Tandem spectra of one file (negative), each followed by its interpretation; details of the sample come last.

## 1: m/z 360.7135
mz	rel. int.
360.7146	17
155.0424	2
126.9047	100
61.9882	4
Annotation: Reads as inorganic or metal-containing ion. (p = 0.65). Retention time: 11.9 min. Collision energy 40.

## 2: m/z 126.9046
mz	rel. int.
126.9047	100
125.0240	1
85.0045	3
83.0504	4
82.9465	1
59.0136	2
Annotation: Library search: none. No confident formula. Retention time: 12.0 min. Collision energy 40.

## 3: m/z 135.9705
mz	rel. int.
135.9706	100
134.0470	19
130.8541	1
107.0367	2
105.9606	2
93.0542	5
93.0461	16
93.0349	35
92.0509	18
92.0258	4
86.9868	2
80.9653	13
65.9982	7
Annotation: C2H2NO4S-; most likely C2H3NO4S as [M-H]-. No structure assigned. Retention time: 12.0 min. Collision energy 40.

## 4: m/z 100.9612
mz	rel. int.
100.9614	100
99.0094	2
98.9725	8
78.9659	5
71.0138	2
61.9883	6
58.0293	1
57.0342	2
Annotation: Reads as inorganic or metal-containing ion. A better scan would help confirm this. (p = 0.78). Retention time: 12.0 min. Collision energy 40.

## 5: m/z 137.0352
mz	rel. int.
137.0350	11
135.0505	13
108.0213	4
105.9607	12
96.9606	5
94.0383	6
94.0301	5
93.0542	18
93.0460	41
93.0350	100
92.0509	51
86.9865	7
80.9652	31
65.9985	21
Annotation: Ion formula C6H5N2O2-; adduct and structure open. The spectrum may be mixed. Retention time: 12.0 min. Collision energy 40.

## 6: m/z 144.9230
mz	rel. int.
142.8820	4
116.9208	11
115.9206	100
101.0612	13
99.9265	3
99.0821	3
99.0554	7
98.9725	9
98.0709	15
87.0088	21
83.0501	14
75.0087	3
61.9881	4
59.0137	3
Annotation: Likely iron adduct ion: FeC2HO4-. (p = 0.87) The spectrum may be mixed. Retention time: 12.0 min. Collision energy 40.

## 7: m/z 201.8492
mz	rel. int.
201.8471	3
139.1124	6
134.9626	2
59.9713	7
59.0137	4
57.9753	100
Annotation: Reads as inorganic or metal-containing ion. (p = 0.80) The spectrum may be mixed. Retention time: 11.9 min. Collision energy 40.

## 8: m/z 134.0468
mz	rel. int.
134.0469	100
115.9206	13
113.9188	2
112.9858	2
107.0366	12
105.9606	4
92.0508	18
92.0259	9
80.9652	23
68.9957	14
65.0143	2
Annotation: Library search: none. No confident formula. Mass differences fit HCN to 107.0366. Retention time: 12.0 min. Collision energy 40.

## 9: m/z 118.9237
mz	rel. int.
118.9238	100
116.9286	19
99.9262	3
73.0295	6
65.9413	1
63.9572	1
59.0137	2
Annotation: Reads as inorganic or metal-containing ion. (p = 0.80). Retention time: 11.9 min. Collision energy 40.

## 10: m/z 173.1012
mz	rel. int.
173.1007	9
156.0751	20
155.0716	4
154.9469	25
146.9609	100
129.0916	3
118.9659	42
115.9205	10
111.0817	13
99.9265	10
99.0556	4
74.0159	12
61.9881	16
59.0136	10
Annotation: Reads as inorganic or metal-containing ion. (p = 0.80) The spectrum may be mixed. Retention time: 11.9 min. Collision energy 40.

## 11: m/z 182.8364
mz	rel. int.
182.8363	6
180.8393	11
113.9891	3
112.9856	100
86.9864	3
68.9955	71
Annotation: Reads as inorganic or metal-containing ion. (p = 0.80) The spectrum may be mixed. Retention time: 11.9 min. Collision energy 40.

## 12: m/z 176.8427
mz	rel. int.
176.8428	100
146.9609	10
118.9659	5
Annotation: Reads as inorganic or metal-containing ion. A better scan would help confirm this. (p = 0.78). Retention time: 12.0 min. Collision energy 40.

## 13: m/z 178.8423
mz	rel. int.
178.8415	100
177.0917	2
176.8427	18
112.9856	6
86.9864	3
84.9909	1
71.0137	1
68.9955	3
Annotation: Reads as inorganic or metal-containing ion. (p = 0.80). Retention time: 12.0 min. Collision energy 40.

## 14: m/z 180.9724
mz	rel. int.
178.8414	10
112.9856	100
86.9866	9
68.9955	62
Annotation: Likely Trifluoroacetic acid, O=C(O)C(F)(F)F (C2HF3O2, [M-H+HCOONa]-). Likely class: Carboxylic acids and derivatives. Another ion of the same compound would help confirm this. (p = 0.75). Retention time: 12.0 min. Collision energy 40.
Peaks: 112.9856 C2F3O2-; 86.9866 CHFNaO2-; 68.9955 CF3-

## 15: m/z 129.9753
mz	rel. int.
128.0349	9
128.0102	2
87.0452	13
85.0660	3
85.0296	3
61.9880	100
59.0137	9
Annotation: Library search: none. No confident formula. Retention time: 12.0 min. Collision energy 40.

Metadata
Sample origin: Caenorhabditis elegans
Sample metadata: fraction: 4.5-5 min; treatment: heat shock; method: negative mode; fractionation: fraction 4.5-5 min
Title: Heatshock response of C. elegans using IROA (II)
